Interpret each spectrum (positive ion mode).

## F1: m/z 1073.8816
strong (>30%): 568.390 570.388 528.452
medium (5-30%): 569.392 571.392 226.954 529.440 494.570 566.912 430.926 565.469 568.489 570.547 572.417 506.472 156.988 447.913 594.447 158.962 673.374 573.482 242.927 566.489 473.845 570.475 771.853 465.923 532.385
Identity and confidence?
Best ion formula, uncertain: C68H122KO6+. Another ion of the same compound would help confirm this. Much of the strong signal is not assigned to this ion. Retention 688 s.

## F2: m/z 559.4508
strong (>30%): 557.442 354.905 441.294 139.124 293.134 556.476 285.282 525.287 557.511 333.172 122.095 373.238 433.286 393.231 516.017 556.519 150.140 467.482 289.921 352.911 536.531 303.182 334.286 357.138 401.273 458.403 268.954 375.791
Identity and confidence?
Best ion formula, uncertain: C34H64KO3+. Another ion of the same compound would help confirm this. Retention 646 s.

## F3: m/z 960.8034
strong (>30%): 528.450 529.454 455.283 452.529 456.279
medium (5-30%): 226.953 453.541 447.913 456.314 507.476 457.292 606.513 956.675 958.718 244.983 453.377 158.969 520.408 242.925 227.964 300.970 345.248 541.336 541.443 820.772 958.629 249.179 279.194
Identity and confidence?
Best ion formula, uncertain: C62H106NO6+. Retention 689 s.
Peak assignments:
  279.194: C17H27O3+
  453.377: C31H49O2+
  455.283: C28H39O5+
  456.279: C27H38NO5+
  456.314: C28H42NO4+
  507.476: C33H63O3+
  528.450: C38H58N+
  606.513: C37H68NO5+

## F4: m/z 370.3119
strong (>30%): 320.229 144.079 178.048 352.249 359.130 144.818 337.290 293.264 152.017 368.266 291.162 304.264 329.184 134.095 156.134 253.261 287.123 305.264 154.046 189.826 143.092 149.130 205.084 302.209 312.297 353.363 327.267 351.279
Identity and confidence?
Best ion formula, uncertain: C25H40NO+. Another ion of the same compound would help confirm this. Retention 489 s.

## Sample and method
Organism: Cyanobacteria
MS platform: maXis
Preparation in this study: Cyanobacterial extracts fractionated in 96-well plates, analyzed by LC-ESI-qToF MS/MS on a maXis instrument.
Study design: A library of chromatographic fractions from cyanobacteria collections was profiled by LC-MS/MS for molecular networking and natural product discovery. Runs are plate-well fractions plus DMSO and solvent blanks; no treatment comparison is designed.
Method: LC-ESI-qToF MS/MS, maXis
Title: Cyanobacteria
